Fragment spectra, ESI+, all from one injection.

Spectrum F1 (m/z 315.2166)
+++ (> 40 %)	125.0960 / 99.0804 [C6H11O+] / 97.1011 [C7H13+] / 315.2165 [C17H31O5+ precursor] / 189.1118 [C9H17O4+]
++ (10–40 %)	107.0855 [C8H11+] / 83.0856 [C6H11+] / 79.0543 [C6H7+] / 81.0699 [C6H9+] / 143.1064 [C8H15O2+]
Interpretation: Ion formula probably C17H31O5+. Confidence 0.62. Elutes at 5.1 min.

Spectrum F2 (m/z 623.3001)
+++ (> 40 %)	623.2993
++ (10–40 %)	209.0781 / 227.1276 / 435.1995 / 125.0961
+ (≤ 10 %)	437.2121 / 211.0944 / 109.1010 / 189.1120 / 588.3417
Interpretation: Low-mass fragments fit 109.1010 C8H13+. No confident formula. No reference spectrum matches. Elutes at 5.1 min.

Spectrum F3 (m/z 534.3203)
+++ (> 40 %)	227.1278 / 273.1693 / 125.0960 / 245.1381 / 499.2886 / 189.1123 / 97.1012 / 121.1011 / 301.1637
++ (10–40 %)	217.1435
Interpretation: Low-mass fragments fit 121.1011 C9H13+, 97.1012 C7H13+. Formula candidates: C33H44NO5+ (86% of fragment height); C26H49NO8P+ (91% of fragment height). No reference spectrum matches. Elutes at 5.1 min.

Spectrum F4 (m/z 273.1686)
+++ (> 40 %)	125.0960 / 97.1012 [C7H13+]
++ (10–40 %)	107.0855 [C8H11+] / 189.1120 [C9H17O4+ loss of C5H8O] / 83.0856 [C6H11+] / 273.1678 [C14H25O5+ precursor] / 217.1432 [C11H21O4+ loss of C3H4O] / 135.0803 / 153.0910 [C9H13O2+] / 79.0543 [C6H7+]
Interpretation: Likely formula C14H24O5 ([M+H]+, ion C14H25O5+). Confidence 0.84. Elutes at 5.1 min.

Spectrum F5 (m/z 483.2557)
+++ (> 40 %)	483.2559 [C23H40NaO9+ precursor]
++ (10–40 %)	239.1252 [C11H20NaO4+] / 295.1513 [C14H24NaO5+]
+ (≤ 10 %)	267.1202 [C12H20NaO5+] / 125.0960 / 211.0939 [C9H16NaO4+] / 189.1121 [C9H17O4+] / 97.1011 [C7H13+] / 107.0856 [C8H11+] / 245.1377 [C12H21O5+]
Interpretation: Ion formula probably C23H40NaO9+. Confidence 0.59. Elutes at 5.2 min.

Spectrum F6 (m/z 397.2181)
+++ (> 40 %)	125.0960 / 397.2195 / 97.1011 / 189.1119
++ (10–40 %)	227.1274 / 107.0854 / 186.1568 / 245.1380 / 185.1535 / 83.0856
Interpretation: Low-mass fragments fit 107.0854 C8H11+, 97.1011 C7H13+, 83.0856 C6H11+. No confident formula. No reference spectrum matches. Elutes at 5.2 min.

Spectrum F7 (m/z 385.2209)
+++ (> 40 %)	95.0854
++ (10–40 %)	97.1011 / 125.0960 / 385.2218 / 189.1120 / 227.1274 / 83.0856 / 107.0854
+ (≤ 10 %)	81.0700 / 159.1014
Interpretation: Formula candidates: C20H33O7+ (100% of fragment height). Assuming C20H33O7+: peaks explained: 227.1274 C12H19O4+, 189.1120 C9H17O4+, 159.1014 C8H15O3+, 107.0854 C8H11+, 97.1011 C7H13+, 95.0854 C7H11+, 83.0856 C6H11+, 81.0700 C6H9+. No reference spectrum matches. Elutes at 5.2 min.

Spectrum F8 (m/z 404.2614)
+++ (> 40 %)	369.2271 / 189.1120 [C9H17O4+] / 125.0959 / 387.2373 / 97.1012 [C7H13+]
++ (10–40 %)	227.1271 / 171.1017 [C9H15O3+] / 107.0852 [C8H11+] / 153.0909 [C9H13O2+] / 143.1068 [C8H15O2+]
Interpretation: Ion formula probably C18H39NNaO7+. Another ion of the same compound would help confirm this. Confidence 0.68. Elutes at 5.2 min.

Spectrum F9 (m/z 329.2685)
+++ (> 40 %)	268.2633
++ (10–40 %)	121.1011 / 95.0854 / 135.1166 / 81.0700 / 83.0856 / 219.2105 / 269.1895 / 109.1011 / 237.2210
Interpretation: The ion is C19H37O4+. Elutes at 5.3 min.

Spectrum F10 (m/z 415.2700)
+++ (> 40 %)	125.0960 / 97.1011 [C7H13+] / 189.1118 [C9H17O4+]
++ (10–40 %)	217.1433 [C11H21O4+] / 107.0853 [C8H11+] / 153.0909 [C9H13O2+] / 83.0855 [C6H11+] / 135.0802 / 119.0854 [C9H11+] / 79.0543 [C6H7+]
Interpretation: Ion formula probably C22H39O7+. Another ion of the same compound would help confirm this. Confidence 0.63. Elutes at 5.3 min.

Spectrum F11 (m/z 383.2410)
+++ (> 40 %)	193.1222 [C12H17O2+]
++ (10–40 %)	383.2397 [C21H35O6+ precursor] / 291.1953 [C18H27O3+ loss of C3H8O3] / 109.1010 [C8H13+] / 107.0855 [C8H11+] / 95.0854 [C7H11+] / 81.0700 [C6H9+] / 125.0963 / 121.1010 [C9H13+] / 93.0698 [C7H9+]
Interpretation: Ion formula probably C21H35O6+. Another ion of the same compound would help confirm this. Confidence 0.82. Elutes at 5.4 min.

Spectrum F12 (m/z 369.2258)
+++ (> 40 %)	123.0803 [C8H11O+] / 95.0854 [C7H11+] / 81.0700 [C6H9+]
++ (10–40 %)	369.2246 [C20H33O6+ precursor] / 79.0544 [C6H7+] / 105.0698 [C8H9+] / 141.0909 [C8H13O2+] / 127.1117 [C8H15O+] / 187.0964 [C9H15O4+] / 109.1012 [C8H13+]
Interpretation: Ion formula probably C20H33O6+. Another ion of the same compound would help confirm this. Confidence 0.84. Elutes at 5.4 min.

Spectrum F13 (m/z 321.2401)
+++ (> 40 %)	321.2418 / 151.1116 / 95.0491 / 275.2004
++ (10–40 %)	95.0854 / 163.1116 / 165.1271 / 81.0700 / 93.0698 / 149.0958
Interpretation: Low-mass fragments fit 165.1271 C11H17O+, 149.0958 C10H13O+, 95.0854 C7H11+, 95.0491 C6H7O+, 93.0698 C7H9+, 81.0700 C6H9+. No confident formula. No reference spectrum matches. Elutes at 5.4 min.

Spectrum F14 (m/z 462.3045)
+++ (> 40 %)	427.2686 [C23H39O7+ loss of H2O + NH3] / 109.1011 [C8H13+]
++ (10–40 %)	227.1274 [C12H19O4+] / 125.0960 / 273.1695 [C14H25O5+] / 229.1436 [C12H21O4+] / 243.1590 [C13H23O4+] / 83.0856 [C6H11+] / 97.1011 [C7H13+] / 123.1167 [C9H15+]
Interpretation: Likely formula C23H40O8 ([M+NH4]+, ion C23H44NO8+). Confidence 0.77. Elutes at 5.5 min.

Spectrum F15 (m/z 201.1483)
+++ (> 40 %)	109.1011 [C8H13+ loss of C3H8O3]
++ (10–40 %)	201.1481 [C11H21O3+ precursor] / 127.1115 [C8H15O+ loss of C3H6O2] / 173.1173 [C9H17O3+ loss of C2H4] / 145.1221 [C8H17O2+ loss of C3H4O] / 89.0597
+ (≤ 10 %)	81.0700 [C6H9+] / 155.1064 [C9H15O2+ loss of C2H6O] / 119.0853 [C9H11+ loss of C2H10O3] / 159.1170
Interpretation: Likely formula C11H20O3 ([M+H]+, ion C11H21O3+). Confidence 0.86. Elutes at 5.5 min.

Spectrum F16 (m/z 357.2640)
+++ (> 40 %)	125.0960 / 95.0854 [C7H11+] / 97.1012 [C7H13+] / 107.0855 [C8H11+] / 217.1431 [C11H21O4+] / 81.0700 [C6H9+]
++ (10–40 %)	83.0856 [C6H11+] / 93.0698 [C7H9+] / 121.1012 [C9H13+] / 109.1010 [C8H13+]
Interpretation: Likely formula C20H36O5 ([M+H]+, ion C20H37O5+). Confidence 0.76. Elutes at 5.5 min.

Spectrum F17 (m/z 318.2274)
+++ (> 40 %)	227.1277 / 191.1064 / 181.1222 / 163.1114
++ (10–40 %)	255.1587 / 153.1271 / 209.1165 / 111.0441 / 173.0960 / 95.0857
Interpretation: Likely formula C16H28O5 ([M+NH4]+, ion C16H32NO5+). Some main peaks are unassigned, so the spectrum may be mixed. Elutes at 5.5 min.

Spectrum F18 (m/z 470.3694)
+++ (> 40 %)	89.0597 [C4H9O2+] / 133.0858 [C6H13O3+]
++ (10–40 %)	85.1012 [C6H13+] / 453.3412 [C23H49O8+ loss of NH3] / 177.1120 [C8H17O4+]
+ (≤ 10 %)	327.2013 [C14H31O8+] / 117.0907 [C6H13O2+] / 215.2009 [C13H27O2+] / 107.0852 / 87.0440
Interpretation: [M+NH4]+ of C23H48O8; best candidate, uncertain: CCCCCCCCCOCCOCCOCCOCCOCCOCCOCCO. Class: Organooxygen compounds. Confidence 0.61. Elutes at 5.5 min.
Chance of each structure for C23H48O8 [M+NH4]+: CCCCCCCCCOCCOCCOCCOCCOCCOCCOCCO 0.61; other 0.39

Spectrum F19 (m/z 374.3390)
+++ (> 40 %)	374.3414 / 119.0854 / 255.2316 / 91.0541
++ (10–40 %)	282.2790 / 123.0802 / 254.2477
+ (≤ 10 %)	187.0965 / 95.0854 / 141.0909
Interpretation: Low-mass fragments fit 141.0909 C8H13O2+, 123.0802 C8H11O+, 119.0854 C9H11+, 95.0854 C7H11+, 91.0541 C7H7+. No confident formula. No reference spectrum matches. Elutes at 5.6 min.

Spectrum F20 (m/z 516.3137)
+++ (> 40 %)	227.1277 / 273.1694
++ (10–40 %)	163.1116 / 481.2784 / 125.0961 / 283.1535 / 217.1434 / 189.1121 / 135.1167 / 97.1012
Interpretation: Low-mass fragments fit 163.1116 C11H15O+, 135.1167 C10H15+, 97.1012 C7H13+. No confident formula. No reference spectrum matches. Elutes at 5.6 min.

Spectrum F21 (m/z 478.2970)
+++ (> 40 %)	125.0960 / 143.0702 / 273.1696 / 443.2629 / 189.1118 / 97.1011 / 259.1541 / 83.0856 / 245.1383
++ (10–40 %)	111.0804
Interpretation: Low-mass fragments fit 143.0702 C7H11O3+, 111.0804 C7H11O+, 97.1011 C7H13+, 83.0856 C6H11+. No confident formula. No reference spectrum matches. Elutes at 5.6 min.

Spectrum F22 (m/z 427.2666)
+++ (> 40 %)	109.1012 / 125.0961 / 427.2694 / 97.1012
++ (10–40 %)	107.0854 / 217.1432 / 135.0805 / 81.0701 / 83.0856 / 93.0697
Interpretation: Low-mass fragments fit 109.1012 C8H13+, 107.0854 C8H11+, 97.1012 C7H13+, 93.0697 C7H9+, 83.0856 C6H11+, 81.0701 C6H9+. Formula candidates: C21H40NaO7+ (100% of fragment height). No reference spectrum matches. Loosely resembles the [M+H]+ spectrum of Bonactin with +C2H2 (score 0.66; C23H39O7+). Elutes at 5.7 min.

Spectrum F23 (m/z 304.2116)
+++ (> 40 %)	119.0855 [C9H11+]
++ (10–40 %)	91.0542 [C7H7+] / 136.1120 / 184.2059 [C12H26N+]
+ (≤ 10 %)	212.2372 / 121.1009 [C9H13+] / 149.0963 [C10H13O+] / 167.1064 [C10H15O2+] / 131.0858 [C10H11+] / 177.0912
Interpretation: Likely formula C15H26O5 ([M+NH4]+, ion C15H30NO5+). Confidence 0.73. Elutes at 5.7 min.

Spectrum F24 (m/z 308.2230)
+++ (> 40 %)	192.1382 [C12H18NO+] / 164.1071 [C10H14NO+] / 290.2110 [C18H28NO2+ loss of H2O]
++ (10–40 %)	308.2221 [C18H30NO3+ precursor] / 81.0701 [C6H9+] / 125.0962 / 95.0853 [C7H11+] / 107.0855 [C8H11+] / 99.0806 [C6H11O+] / 80.0497 [C5H6N+]
Interpretation: Likely formula C18H29NO3 ([M+H]+, ion C18H30NO3+). Confidence 0.90. Elutes at 5.7 min.

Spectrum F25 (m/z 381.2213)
+++ (> 40 %)	381.2228 [C20H33N2O3S+ precursor]
++ (10–40 %)	81.0698 [C6H9+] / 107.0854 [C8H11+] / 95.0854 [C7H11+] / 109.1007 [C8H13+] / 119.0858 [C9H11+] / 127.1117 [C8H15O+] / 267.1185 / 97.1014 [C7H13+] / 97.0646 [C6H9O+]
Interpretation: Ion formula probably C20H33N2O3S+. A better scan would help confirm this. Confidence 0.77. Elutes at 5.8 min.

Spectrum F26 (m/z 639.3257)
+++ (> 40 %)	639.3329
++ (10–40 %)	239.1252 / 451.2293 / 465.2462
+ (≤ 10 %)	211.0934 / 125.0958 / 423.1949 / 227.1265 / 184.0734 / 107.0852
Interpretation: Low-mass fragments fit 107.0852 C8H11+. No confident formula. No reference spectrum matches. Elutes at 5.8 min.

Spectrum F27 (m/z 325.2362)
+++ (> 40 %)	279.1953 [C17H27O3+ loss of C2H6O]
++ (10–40 %)	325.2360 [C19H33O4+ precursor] / 261.1847 [C17H25O2+ loss of C2H8O2] / 81.0699 [C6H9+] / 95.0854 [C7H11+] / 109.1011 [C8H13+] / 99.0804 [C6H11O+] / 233.1897 [C16H25O+ loss of C3H8O3]
+ (≤ 10 %)	163.1116 [C11H15O+] / 167.1065 [C10H15O2+]
Interpretation: A weak lead: FA 17:3;O2 ethyl ester, C19H32O4, [M+H]+. Confidence 0.57. Elutes at 5.8 min.

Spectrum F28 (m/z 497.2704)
+++ (> 40 %)	497.2691 [C24H42NaO9+ precursor]
++ (10–40 %)	225.1098 [C10H18NaO4+] / 239.1256 [C11H20NaO4+] / 295.1512 [C14H24NaO5+] / 281.1358 [C13H22NaO5+]
+ (≤ 10 %)	125.0961 / 95.0852 [C7H11+] / 97.1009 [C7H13+] / 81.0697 [C6H9+] / 83.0853 [C6H11+]
Interpretation: Likely formula C24H42O9 ([M+Na]+, ion C24H42NaO9+). Confidence 0.81. Elutes at 5.9 min.

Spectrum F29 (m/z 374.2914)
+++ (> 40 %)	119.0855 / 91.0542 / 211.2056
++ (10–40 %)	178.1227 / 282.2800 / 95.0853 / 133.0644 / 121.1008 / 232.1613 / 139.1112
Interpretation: Low-mass fragments fit 121.1008 C9H13+, 119.0855 C9H11+, 95.0853 C7H11+, 91.0542 C7H7+. No confident formula. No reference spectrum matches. Elutes at 6.0 min.

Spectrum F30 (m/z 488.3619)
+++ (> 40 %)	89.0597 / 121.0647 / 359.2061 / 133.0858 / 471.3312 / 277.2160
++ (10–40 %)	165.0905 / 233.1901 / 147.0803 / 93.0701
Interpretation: Low-mass fragments fit 133.0858 C6H13O3+, 121.0647 C8H9O+, 93.0701 C7H9+, 89.0597 C4H9O2+. No confident formula. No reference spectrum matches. Elutes at 6.0 min.

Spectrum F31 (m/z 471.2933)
+++ (> 40 %)	125.0960 / 97.1011 [C7H13+] / 107.0855 [C8H11+] / 471.2918 [C25H43O8+ precursor]
++ (10–40 %)	217.1433 [C11H21O4+] / 135.0804 / 83.0855 [C6H11+] / 153.0910 [C9H13O2+] / 81.0699 [C6H9+] / 79.0544 [C6H7+]
Interpretation: Ion formula probably C25H43O8+. Another ion of the same compound would help confirm this. Confidence 0.74. Elutes at 6.1 min.

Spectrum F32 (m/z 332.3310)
+++ (> 40 %)	119.0854 [C9H11+]
++ (10–40 %)	332.3309 [C23H42N+ precursor] / 212.2371 [C14H30N+]
+ (≤ 10 %)	91.0541 [C7H7+] / 117.0698 [C9H9+]
Interpretation: Likely dodecyl-[(4-ethylphenyl)methyl]-dimethylazanium, CCCCCCCCCCCC[N+](C)(C)Cc1ccc(CC)cc1 or a close isomer (C23H42N, [M]+). Class: Benzene and substituted derivatives. Confidence 0.72. Elutes at 6.2 min.
Chance of each structure for C23H42N [M]+: dodecyl-[(4-ethylphenyl)methyl]-dimethylazanium, CCCCCCCCCCCC[N+](C)(C)Cc1ccc(CC)cc1 0.72; other 0.28

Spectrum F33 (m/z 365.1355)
+++ (> 40 %)	365.1358 [C20H22NaO5+ precursor]
++ (10–40 %)	107.0491 [C7H7O+] / 163.1116 [C11H15O+] / 273.1844
+ (≤ 10 %)	81.0699 [C6H9+] / 119.0853 [C9H11+] / 95.0852 [C7H11+] / 93.0699 [C7H9+] / 189.1272 [C13H17O+] / 319.2281
Interpretation: Likely formula C20H22O5 ([M+Na]+, ion C20H22NaO5+). Confidence 0.84. Elutes at 6.2 min.

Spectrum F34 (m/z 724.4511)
+++ (> 40 %)	89.0597 [C4H9O2+] / 133.0859 [C6H13O3+]
++ (10–40 %)	644.4946 / 85.1012 [C6H13+] / 627.4675 [C32H67O11+ loss of H3NO3S] / 177.1123 [C8H17O4+]
+ (≤ 10 %)	117.0909 [C6H13O2+] / 87.0441 [C4H7O2+] / 257.2476 [C16H33O2+] / 301.2732 [C18H37O3+]
Interpretation: Tentatively CCCCCCCCCCCCOCCOCCOCCOCCOCCOCCOCCOCCOCCOCCOS(=O)(=O)O or a related isomer (C32H66O14S, [M+NH4]+). Confidence 0.66. Elutes at 6.2 min.
Chance of each structure for C32H66O14S [M+NH4]+: CCCCCCCCCCCCOCCOCCOCCOCCOCCOCCOCCOCCOCCOCCOS(=O)(=O)O 0.66; other 0.34

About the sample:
Study organism: Homo sapiens
Mass spectrometer: Q Exactive
Study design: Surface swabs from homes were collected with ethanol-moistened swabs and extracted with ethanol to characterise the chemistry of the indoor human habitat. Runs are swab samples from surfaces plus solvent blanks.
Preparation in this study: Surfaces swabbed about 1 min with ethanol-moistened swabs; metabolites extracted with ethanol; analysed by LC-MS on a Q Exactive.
Setting: house
Material: surface swab
Extract: ethanol
Project: Homechem LCMS data
MassIVE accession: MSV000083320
